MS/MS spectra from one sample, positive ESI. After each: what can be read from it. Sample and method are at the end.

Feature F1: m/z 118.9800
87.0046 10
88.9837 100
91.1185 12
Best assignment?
Likely inorganic or metal-containing ion. A better scan would help confirm this. RT 9.1 min.

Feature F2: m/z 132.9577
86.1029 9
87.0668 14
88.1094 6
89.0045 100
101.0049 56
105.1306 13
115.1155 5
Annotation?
Likely inorganic or metal-containing ion. A better scan would help confirm this. RT 9.1 min.

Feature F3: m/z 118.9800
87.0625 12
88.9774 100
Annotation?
Likely inorganic or metal-containing ion. A better scan would help confirm this. RT 9.1 min.

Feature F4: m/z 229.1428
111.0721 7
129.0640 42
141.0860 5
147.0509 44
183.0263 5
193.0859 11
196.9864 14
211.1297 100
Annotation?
Tentative composition C12H21O4+. A better scan would help confirm this. Some main peaks are unassigned, so the spectrum may be mixed. RT 9.1 min.

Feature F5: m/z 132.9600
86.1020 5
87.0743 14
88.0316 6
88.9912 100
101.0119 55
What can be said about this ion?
Likely inorganic or metal-containing ion. A better scan would help confirm this. RT 9.1 min.

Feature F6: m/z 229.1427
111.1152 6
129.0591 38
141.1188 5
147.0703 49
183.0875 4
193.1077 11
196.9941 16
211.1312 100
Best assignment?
Tentative composition C12H21O4+. A better scan would help confirm this. Some main peaks are unassigned, so the spectrum may be mixed. RT 9.1 min.

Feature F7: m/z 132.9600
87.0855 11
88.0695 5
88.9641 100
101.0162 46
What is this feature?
Likely inorganic or metal-containing ion. A better scan would help confirm this. RT 9.2 min.

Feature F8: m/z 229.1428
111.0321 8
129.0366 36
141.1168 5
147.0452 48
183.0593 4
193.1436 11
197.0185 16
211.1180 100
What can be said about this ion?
Tentative composition C12H21O4+. A better scan would help confirm this. Some main peaks are unassigned, so the spectrum may be mixed. RT 9.2 min.

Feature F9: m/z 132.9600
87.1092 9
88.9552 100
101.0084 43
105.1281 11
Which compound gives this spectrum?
Likely inorganic or metal-containing ion. A better scan would help confirm this. RT 9.2 min.

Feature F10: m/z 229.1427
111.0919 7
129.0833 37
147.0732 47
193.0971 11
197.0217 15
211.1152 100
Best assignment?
Tentative composition C12H21O4+. A better scan would help confirm this. Some main peaks are unassigned, so the spectrum may be mixed. RT 9.2 min.

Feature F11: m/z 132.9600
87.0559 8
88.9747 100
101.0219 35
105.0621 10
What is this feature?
Likely inorganic or metal-containing ion. A better scan would help confirm this. RT 9.2 min.

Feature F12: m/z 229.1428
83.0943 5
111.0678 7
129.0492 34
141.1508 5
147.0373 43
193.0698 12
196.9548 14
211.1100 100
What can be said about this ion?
Tentative composition C12H21O4+. A better scan would help confirm this. Some main peaks are unassigned, so the spectrum may be mixed. RT 9.2 min.

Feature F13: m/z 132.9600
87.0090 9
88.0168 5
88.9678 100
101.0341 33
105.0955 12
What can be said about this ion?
Likely inorganic or metal-containing ion. A better scan would help confirm this. RT 9.2 min.

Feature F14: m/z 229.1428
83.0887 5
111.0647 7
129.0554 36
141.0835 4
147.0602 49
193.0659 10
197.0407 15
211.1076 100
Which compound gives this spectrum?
Composition C12H21O4+; not identified further. A better scan would help confirm this. Some main peaks are unassigned, so the spectrum may be mixed. RT 9.2 min.

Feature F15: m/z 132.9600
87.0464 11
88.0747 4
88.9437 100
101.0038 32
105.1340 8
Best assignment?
Likely inorganic or metal-containing ion. A better scan would help confirm this. RT 9.2 min.

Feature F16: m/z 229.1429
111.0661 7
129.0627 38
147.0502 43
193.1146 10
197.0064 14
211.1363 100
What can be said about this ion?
Tentative composition C12H21O4+. A better scan would help confirm this. Some main peaks are unassigned, so the spectrum may be mixed. RT 9.2 min.

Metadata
Organism or sample type: Homo sapiens
Instrument: LTQ Orbitrap Velos (Thermo Scientific)
This injection: material: maternal plasma
Dataset: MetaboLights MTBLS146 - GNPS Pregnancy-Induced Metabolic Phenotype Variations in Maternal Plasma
Tags: Homo sapiens
Accession: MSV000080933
